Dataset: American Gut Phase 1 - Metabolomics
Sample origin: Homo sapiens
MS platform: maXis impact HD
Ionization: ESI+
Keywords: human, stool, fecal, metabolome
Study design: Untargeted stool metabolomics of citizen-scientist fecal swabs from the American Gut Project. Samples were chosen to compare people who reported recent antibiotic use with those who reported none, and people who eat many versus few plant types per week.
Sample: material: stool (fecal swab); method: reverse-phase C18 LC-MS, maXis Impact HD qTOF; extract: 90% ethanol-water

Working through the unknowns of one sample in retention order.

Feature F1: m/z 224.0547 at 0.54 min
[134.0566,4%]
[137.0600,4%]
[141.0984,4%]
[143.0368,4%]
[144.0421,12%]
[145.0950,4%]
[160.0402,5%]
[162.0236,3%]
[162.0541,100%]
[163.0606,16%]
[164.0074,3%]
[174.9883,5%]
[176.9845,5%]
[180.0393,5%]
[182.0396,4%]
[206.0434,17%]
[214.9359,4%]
Ion C10H10NO5+, likely [M+H]+ of C10H9NO5; structure open. This scan alone may not settle the call.
Candidates for C10H9NO5 [M+H]+, with the chance of each: 2,3-dihydro-3,5-dihydroxy-2-oxo-3-indoleacetic acid, O=C(O)CC1(O)C(=O)Nc2ccc(O)cc21 0.32; 3-(2-carboxyethanimidoyl)-2-hydroxybenzoic acid, N=C(CC(=O)O)c1cccc(C(=O)O)c1O 0.03; something else 0.65
Peaks: 162.0541: C9H8NO2+ (CH2O3 lost); 206.0434: C10H8NO4+ (H2O lost)

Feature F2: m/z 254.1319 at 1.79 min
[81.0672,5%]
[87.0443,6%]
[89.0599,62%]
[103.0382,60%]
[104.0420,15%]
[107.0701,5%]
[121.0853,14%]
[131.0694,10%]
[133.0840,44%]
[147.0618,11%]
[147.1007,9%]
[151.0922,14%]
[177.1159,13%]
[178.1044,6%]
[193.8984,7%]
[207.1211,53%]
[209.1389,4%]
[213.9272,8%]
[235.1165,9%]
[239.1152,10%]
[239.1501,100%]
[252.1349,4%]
Fragments with one fitting formula: 103.0382 C4H7O3+.

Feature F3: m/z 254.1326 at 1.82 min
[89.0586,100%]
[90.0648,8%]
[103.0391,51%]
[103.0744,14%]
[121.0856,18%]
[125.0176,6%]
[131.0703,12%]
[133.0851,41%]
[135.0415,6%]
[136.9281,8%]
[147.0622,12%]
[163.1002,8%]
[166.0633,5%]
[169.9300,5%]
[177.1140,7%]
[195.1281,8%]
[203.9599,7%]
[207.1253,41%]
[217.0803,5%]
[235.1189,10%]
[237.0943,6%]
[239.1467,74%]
Fragments with one fitting formula: 121.0856 C5H13O3+, 89.0586 C4H9O2+.

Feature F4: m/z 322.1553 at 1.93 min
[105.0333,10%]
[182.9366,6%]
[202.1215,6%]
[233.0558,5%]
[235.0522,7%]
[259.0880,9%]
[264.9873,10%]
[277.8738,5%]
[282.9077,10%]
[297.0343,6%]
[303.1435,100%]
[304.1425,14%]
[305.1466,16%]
Best ion formula, uncertain: C19H20N3O2+. This scan alone may not settle the call.

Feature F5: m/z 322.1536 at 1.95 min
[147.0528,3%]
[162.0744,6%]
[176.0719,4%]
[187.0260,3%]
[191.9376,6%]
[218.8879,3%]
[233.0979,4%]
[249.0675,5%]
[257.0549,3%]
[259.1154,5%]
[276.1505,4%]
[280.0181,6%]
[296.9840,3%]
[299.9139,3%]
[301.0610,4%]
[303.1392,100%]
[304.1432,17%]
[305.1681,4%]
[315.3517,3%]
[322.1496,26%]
Best ion formula, uncertain: C19H20N3O2+. This scan alone may not settle the call.

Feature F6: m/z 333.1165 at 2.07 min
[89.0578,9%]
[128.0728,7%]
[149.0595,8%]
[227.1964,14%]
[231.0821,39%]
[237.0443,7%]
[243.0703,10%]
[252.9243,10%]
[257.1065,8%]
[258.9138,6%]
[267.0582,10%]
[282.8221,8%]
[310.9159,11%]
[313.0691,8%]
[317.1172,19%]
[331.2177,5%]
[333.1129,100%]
Best ion formula, uncertain: C12H22NaO9+. This scan alone may not settle the call.

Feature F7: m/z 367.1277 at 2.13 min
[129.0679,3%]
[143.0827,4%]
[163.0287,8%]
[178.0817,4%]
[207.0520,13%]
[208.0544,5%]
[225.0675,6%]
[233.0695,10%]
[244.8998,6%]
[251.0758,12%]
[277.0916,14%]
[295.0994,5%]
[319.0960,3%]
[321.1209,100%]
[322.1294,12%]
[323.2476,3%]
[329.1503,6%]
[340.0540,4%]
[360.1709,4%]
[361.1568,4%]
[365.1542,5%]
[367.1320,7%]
Best ion formula, uncertain: C20H19N2O5+. This scan alone may not settle the call.
Peaks: 207.0520: C10H9NO4+•; 233.0695: C15H9N2O+ (C5H10O4 lost); 321.1209: C19H17N2O3+ (CH2O2 lost); 322.1294: C19H18N2O3+•; 367.1320: C20H19N2O5+ precursor

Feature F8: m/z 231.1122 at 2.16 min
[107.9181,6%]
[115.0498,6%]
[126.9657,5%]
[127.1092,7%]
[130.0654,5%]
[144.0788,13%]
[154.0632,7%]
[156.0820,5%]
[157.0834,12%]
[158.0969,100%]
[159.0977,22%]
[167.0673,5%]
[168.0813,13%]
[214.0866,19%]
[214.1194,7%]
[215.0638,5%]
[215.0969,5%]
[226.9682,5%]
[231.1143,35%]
Tentatively Tetrahydroharman-3-carboxylic acid, CC1NC(C(=O)O)Cc2c1[nH]c1ccccc21 (C13H14N2O2, [M+H]+). Likely class: Harmala alkaloids. This scan alone may not settle the call.
Candidates for C13H14N2O2 [M+H]+, with the chance of each: Tetrahydroharman-3-carboxylic acid, CC1NC(C(=O)O)Cc2c1[nH]c1ccccc21 0.68; CC1c2c([nH]c3ccccc23)CNC1C(=O)O 0.03; something else 0.29
Peaks: 115.0498: C4H7N2O2+ (C9H8 lost); 130.0654: C9H8N+ (C4H7NO2 lost); 158.0969: C11H12N+ (C2H3NO2 lost); 168.0813: C12H10N+ (CH5NO2 lost); 214.0866: C13H12NO2+ (NH3 lost); 231.1143: C13H15N2O2+ precursor
